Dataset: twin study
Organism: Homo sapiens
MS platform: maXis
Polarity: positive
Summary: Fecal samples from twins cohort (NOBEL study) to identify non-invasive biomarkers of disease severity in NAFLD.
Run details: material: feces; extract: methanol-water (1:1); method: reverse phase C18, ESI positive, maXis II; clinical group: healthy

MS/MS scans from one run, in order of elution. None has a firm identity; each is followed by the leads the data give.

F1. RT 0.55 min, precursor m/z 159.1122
100.074 100 C5H10NO+ (C2H5NO lost)
159.112 35 C7H15N2O2+ precursor
137.060 17
84.083 13
86.096 10 C5H12N+ (C2H3NO2 lost)
101.080 9
113.964 9
84.041 9
114.112 8
144.064 8
113.104 7
133.050 7
135.017 7
146.062 7
112.076 6 C6H10NO+ (CH5NO lost)
98.058 6
113.070 6 C5H9N2O+ (C2H6O lost)
135.945 6
97.095 6
85.062 5
136.952 5
90.947 5
-> Ion C7H15N2O2+, likely [M+H]+ of C7H14N2O2; structure open.

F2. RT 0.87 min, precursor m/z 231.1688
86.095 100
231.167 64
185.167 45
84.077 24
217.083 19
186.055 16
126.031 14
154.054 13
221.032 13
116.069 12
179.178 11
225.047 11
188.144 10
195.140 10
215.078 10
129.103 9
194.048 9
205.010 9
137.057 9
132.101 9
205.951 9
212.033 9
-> By mass alone: 129.103 C6H13N2O+.

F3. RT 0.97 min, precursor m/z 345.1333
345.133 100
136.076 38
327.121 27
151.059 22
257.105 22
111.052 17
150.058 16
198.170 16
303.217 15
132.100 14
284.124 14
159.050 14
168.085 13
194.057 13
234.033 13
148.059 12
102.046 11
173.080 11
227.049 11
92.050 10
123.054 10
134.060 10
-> Neutral losses: H2O to 327.121. By mass alone: 136.076 C8H10NO+, 92.050 C6H6N+. Commonly read as 136.076 (tyrosine immonium), though other structures fit.

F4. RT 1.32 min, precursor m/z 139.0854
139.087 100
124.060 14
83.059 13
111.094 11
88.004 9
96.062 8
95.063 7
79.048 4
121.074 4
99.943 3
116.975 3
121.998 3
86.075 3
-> Neutral losses: H2O to 121.074. By mass alone: 83.059 C4H7N2+.

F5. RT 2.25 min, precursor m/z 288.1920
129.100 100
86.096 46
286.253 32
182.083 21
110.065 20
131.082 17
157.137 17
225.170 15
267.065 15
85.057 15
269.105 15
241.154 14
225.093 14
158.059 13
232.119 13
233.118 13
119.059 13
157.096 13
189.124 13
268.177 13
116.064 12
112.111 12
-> Ion formula C13H26N3O4+; adduct and structure open. This scan alone may not settle the call.

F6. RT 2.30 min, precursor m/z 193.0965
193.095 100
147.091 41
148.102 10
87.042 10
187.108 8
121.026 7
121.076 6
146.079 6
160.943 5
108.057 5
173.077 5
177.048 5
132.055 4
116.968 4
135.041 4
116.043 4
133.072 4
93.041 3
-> Ion C10H13N2O2+, likely [M+H]+ of C10H12N2O2; structure open.

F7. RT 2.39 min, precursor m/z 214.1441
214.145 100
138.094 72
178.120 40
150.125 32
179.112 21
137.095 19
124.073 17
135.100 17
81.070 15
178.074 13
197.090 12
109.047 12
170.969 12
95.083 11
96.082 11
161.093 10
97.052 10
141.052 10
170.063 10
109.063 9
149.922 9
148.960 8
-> By mass alone: 135.100 C6H15O3+, 81.070 C6H9+.

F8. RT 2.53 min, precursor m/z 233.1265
130.064 100 C9H8N+ indolylmethyl (quinolinium)
215.114 27
156.079 19
174.090 15 C11H12NO+ (C2H5NO lost)
191.120 14
84.076 10
131.067 10
168.057 10 C12H8O+•
192.044 10
212.163 10
93.068 9
198.001 9
96.023 9
198.047 9
217.026 9
132.081 8
136.073 8
171.083 8
181.056 8
153.064 7
209.054 7
131.041 7
-> [M+H]+ of C13H16N2O2, probably Tryptophan ethyl ester, CCOC(=O)C(N)Cc1c[nH]c2ccccc12. This scan alone may not settle the call.
Candidates for C13H16N2O2 [M+H]+, with the chance of each: Tryptophan ethyl ester, CCOC(=O)C(N)Cc1c[nH]c2ccccc12, p=0.72 | something else, p=0.28

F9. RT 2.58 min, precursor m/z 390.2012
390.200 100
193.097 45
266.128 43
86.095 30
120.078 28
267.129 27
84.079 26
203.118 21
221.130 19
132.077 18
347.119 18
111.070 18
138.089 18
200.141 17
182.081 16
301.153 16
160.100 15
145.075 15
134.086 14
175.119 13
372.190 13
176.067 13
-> Neutral losses: H2O to 372.190. By mass alone: 145.075 C9H9N2+.

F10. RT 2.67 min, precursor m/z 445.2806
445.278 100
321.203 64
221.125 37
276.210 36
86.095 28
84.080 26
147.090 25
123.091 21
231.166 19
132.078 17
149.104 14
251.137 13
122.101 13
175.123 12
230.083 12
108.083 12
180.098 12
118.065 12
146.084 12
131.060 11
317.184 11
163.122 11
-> By mass alone: 163.122 C10H15N2+, 123.091 C7H11N2+, 118.065 C8H8N+, 86.095 C5H12N+, 84.080 C5H10N+. Commonly read as 86.095 (leucine or isoleucine immonium), 84.080 (lysine or pipecolate immonium), though other structures fit.

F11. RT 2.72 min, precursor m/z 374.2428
374.244 100 C21H32N3O3+ precursor
250.167 42 C14H22N2O2+•
249.160 17 C14H21N2O2+
207.113 7 C11H15N2O2+
193.097 6 C10H13N2O2+
147.091 5 C9H11N2+
251.168 5
175.085 2 C10H11N2O+
130.065 2 C9H8N+
372.220 2
146.084 2
166.087 2
179.096 2
145.077 1
206.104 1
331.175 1
149.108 1
208.115 1
167.102 1
273.160 1
132.080 1
148.075 1
-> Ion C21H32N3O3+, likely [M+H]+ of C21H31N3O3; structure open. This scan alone may not settle the call.

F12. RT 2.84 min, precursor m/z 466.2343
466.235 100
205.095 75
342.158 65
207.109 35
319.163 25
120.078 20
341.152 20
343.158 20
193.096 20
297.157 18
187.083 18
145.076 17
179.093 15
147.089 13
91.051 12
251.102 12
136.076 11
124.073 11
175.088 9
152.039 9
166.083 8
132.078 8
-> By mass alone: 145.076 C9H9N2+, 136.076 C8H10NO+. Commonly read as 136.076 (tyrosine immonium), though other structures fit.

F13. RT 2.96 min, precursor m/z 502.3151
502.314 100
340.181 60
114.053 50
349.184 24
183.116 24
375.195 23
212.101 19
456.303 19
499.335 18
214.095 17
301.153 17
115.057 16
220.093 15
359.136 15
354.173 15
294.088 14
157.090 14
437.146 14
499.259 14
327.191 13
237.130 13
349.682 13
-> Best ion formula, uncertain: C29H44NO6+. This scan alone may not settle the call. Much of the strong signal is not assigned to this ion.

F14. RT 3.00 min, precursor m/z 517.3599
517.362 100 C30H49N2O5+ precursor
128.069 15 C6H10NO2+
130.085 10 C6H12NO2+
470.329 4
129.102 4 C6H13N2O+
515.358 4
508.006 4
514.308 3
514.350 3
147.113 3 C6H15N2O2+
82.068 3
120.080 3 C8H10N+
388.290 3
164.107 2 C10H14NO+
261.112 2 C15H17O4+
389.177 2
395.149 2
434.294 2
146.101 2
499.347 2
155.102 2
490.054 2
-> Best ion formula, uncertain: C30H49N2O5+. This scan alone may not settle the call.

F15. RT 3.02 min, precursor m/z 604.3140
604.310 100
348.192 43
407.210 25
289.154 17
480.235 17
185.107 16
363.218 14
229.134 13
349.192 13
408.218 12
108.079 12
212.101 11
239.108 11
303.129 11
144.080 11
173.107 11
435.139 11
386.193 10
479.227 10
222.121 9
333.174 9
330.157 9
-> By mass alone: 173.107 C11H13N2+, 144.080 C10H10N+.

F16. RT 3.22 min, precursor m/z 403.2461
385.238 100 C24H33O4+ (H2O lost)
367.227 98 C24H31O3+ (2 H2O lost)
339.234 53
349.215 40 C24H29O2+ (3 H2O lost)
368.226 30
321.220 20 C23H29O+ (CH6O4 lost)
386.240 15
322.227 11 C23H30O+•
157.099 10
303.213 9
245.152 8 C16H21O2+
149.087 8
261.165 8
331.205 8 C24H27O+ (H8O4 lost)
389.269 8
244.141 7
341.238 7
340.237 7
311.193 7
145.098 6
383.160 6
209.135 6
-> Likely Dehydrocholic acid, CC(CCC(=O)O)C1CCC2C3C(=O)CC4CC(=O)CCC4(C)C3CC(=O)C12C or a close isomer (C24H34O5, [M+H]+).
Candidates for C24H34O5 [M+H]+, with the chance of each: Dehydrocholic acid, CC(CCC(=O)O)C1CCC2C3C(=O)CC4CC(=O)CCC4(C)C3CC(=O)C12C, p=0.28 | CC(CCC(=O)O)C1CCC2C3CC(=O)C4CC(=O)CCC4(C)C3CC(=O)C12C, p=0.11 | something else, p=0.61

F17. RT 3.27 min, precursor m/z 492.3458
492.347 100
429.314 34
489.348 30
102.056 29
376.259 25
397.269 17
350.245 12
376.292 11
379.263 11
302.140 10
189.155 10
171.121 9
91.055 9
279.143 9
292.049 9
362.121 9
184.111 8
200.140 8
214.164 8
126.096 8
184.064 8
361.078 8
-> By mass alone: 91.055 C7H7+. Commonly read as 91.055 (benzyl or tropylium), though other structures fit.

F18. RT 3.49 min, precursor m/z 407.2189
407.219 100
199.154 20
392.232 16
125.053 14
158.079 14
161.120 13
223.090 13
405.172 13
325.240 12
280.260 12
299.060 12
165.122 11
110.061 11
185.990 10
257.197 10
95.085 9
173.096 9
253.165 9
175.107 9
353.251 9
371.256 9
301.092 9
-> Ion formula C24H32NaO4+; adduct and structure open. Another ion of the same compound would help confirm this. Much of the strong signal is not assigned to this ion.

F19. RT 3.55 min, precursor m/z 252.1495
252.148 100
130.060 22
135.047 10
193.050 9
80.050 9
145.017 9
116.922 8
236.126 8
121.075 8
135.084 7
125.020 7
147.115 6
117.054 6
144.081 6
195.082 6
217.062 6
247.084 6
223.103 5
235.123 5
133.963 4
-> Neutral losses: NH3 to 235.123. By mass alone: 144.081 C10H10N+, 121.075 C7H9N2+, 80.050 C5H6N+.

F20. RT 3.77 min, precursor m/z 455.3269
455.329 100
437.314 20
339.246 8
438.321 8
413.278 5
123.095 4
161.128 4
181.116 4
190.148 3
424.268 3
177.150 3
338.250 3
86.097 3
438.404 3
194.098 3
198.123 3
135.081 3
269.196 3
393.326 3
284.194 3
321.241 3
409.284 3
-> Neutral losses: H2O to 437.314, C3H6 to 413.278, C2H6O to 409.284. By mass alone: 86.097 C5H12N+. Commonly read as 86.097 (leucine or isoleucine immonium), though other structures fit.

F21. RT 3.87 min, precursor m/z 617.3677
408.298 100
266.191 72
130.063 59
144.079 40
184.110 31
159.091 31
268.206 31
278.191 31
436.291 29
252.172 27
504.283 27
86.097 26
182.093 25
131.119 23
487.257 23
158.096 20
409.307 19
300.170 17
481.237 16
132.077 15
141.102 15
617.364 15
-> By mass alone: 159.091 C10H11N2+, 158.096 C11H12N+, 141.102 C7H13N2O+, 86.097 C5H12N+. Commonly read as 159.091 (tryptophan immonium), 86.097 (leucine or isoleucine immonium), though other structures fit.

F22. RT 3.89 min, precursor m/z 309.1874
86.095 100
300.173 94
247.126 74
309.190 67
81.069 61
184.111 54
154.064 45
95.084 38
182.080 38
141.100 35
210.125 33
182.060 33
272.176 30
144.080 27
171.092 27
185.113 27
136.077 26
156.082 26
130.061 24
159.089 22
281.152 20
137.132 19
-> By mass alone: 137.132 C10H17+, 81.069 C6H9+.
